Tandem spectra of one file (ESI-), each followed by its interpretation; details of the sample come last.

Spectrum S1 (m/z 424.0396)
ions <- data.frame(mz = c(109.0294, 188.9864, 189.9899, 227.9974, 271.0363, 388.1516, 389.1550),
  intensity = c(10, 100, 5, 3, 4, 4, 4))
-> Ranked ion formulas (unconfirmed): C14H18NO10S2- (88% of fragment height); C17H15ClN3O6S- (88% of fragment height). Collision energy 30.

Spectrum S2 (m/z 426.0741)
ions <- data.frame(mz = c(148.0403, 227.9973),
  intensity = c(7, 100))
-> Ranked ion formulas (unconfirmed): C14H20NO12S- (91% of fragment height). Collision energy 30.

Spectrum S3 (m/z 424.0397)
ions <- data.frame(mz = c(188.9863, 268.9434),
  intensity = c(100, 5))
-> Ranked ion formulas (unconfirmed): C14H18NO10S2- (84% of fragment height). Collision energy 10.

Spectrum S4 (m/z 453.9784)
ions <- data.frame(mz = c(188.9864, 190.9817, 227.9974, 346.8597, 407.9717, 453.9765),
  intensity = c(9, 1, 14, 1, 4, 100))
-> Losses from the precursor: CH2O2 to 407.9717. Ranked ion formulas (unconfirmed): C11H9N3O15P- (89% of fragment height); C9H14NO16P2- (89% of fragment height). Collision energy 10.

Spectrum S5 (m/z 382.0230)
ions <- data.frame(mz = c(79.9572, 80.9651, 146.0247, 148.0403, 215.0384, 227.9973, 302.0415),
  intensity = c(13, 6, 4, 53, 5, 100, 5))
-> Ranked ion formulas (unconfirmed): C15H12NO9S- (93% of fragment height). Collision energy 40.

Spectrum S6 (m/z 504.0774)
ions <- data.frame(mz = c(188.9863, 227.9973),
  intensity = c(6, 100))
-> Reads as metal adduct ion. Collision energy 25.

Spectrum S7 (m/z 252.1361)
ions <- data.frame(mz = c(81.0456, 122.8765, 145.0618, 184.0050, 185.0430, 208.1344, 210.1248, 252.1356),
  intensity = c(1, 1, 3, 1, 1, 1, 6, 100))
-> Losses from the precursor: C2H2O to 210.1248. Ranked ion formulas (unconfirmed): C12H18N3O3- (70% of fragment height). Top candidate: [M-H]- of C12H19N3O3. Assuming C12H18N3O3-: assigned ions: 210.1248 C10H16N3O2-, 145.0618 C5H9N2O3-, 81.0456 C4H5N2-. Collision energy 10.

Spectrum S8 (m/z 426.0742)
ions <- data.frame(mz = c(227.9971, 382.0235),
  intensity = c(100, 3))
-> Ranked ion formulas (unconfirmed): C14H20NO12S- (84% of fragment height). Collision energy 25.

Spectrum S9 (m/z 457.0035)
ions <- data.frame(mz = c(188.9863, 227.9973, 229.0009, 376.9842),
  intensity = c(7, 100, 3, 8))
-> Possibly a dimer of the ion at 227.9973. Ranked ion formulas (unconfirmed): C16H13N2O10S2- (95% of fragment height). Collision energy 15.

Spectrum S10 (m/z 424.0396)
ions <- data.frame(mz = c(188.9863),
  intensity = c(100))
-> Ranked ion formulas (unconfirmed): C14H18NO10S2- (75% of fragment height). Collision energy 15.

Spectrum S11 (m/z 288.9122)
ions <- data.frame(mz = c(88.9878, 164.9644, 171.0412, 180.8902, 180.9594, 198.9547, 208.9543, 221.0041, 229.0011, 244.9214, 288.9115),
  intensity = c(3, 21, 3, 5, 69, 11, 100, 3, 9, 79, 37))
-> Reads as inorganic or metal-containing ion. Collision energy 15.

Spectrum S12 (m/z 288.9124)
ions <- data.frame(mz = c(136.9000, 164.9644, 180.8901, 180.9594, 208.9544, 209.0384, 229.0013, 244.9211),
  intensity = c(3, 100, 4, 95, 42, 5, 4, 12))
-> Reads as inorganic or metal-containing ion. Collision energy 25.

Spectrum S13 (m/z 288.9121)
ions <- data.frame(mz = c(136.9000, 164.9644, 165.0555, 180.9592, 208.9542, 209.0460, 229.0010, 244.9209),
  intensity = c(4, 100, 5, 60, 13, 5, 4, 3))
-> Reads as inorganic or metal-containing ion. Collision energy 30.

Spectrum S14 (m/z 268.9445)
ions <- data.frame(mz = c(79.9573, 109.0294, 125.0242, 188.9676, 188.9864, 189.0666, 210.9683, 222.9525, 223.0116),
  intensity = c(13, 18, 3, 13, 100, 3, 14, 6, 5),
  ion = c(NA, "C6H5O2-", NA, NA, "C6H5O5S-", NA, NA, NA, NA))
-> C6H5O8S2-; most likely C6H6O8S2 as [M-H]-. No structure assigned. Collision energy 25.
Chance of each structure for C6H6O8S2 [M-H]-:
- Tiron free acid, O=S(=O)(O)c1cc(O)c(O)c(S(=O)(=O)O)c1, p=0.18
- persilic acid, O=S(=O)(O)c1cc(O)c(S(=O)(=O)O)cc1O, p=0.12
- 4,6-dihydroxybenzene-1,3-disulfonic acid, O=S(=O)(O)c1cc(S(=O)(=O)O)c(O)cc1O, p=0.03
- none of these, p=0.67

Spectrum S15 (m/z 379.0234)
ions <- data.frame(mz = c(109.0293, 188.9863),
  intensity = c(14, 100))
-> Ranked ion formulas (unconfirmed): C15H11N2O8S- (88% of fragment height). Collision energy 30.

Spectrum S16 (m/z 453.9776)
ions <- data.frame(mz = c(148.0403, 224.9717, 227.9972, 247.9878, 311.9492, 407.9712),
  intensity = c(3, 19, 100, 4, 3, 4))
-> Unassigned. Collision energy 30.

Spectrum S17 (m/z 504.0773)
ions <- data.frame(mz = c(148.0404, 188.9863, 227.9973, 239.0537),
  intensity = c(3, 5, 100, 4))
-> Reads as metal adduct ion. Collision energy 30.

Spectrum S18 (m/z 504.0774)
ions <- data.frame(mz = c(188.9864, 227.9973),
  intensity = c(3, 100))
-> Reads as metal adduct ion. Collision energy 20.

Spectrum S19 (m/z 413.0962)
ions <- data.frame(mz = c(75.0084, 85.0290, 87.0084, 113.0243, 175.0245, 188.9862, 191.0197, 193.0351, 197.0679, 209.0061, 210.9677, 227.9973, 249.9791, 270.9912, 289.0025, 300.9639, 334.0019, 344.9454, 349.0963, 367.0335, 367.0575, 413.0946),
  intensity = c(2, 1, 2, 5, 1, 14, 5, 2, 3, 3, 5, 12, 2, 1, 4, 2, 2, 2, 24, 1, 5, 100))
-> Low-mass fragments fit 113.0243 C5H5O3-, 87.0084 C3H3O3-, 75.0084 C2H3O3-. Collision energy 20.

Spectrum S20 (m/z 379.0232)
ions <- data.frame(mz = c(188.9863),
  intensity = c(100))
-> Ranked ion formulas (unconfirmed): C15H11N2O8S- (92% of fragment height). Collision energy 20.

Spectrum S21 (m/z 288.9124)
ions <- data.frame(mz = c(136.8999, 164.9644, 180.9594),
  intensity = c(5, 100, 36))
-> Reads as inorganic or metal-containing ion. Collision energy 40.

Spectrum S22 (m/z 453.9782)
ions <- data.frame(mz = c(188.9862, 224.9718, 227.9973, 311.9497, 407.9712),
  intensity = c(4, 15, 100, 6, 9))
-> Ranked ion formulas (unconfirmed): C9H14NO16P2- (100% of fragment height). Collision energy 25.

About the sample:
Species named by the depositors: Homo sapiens
Data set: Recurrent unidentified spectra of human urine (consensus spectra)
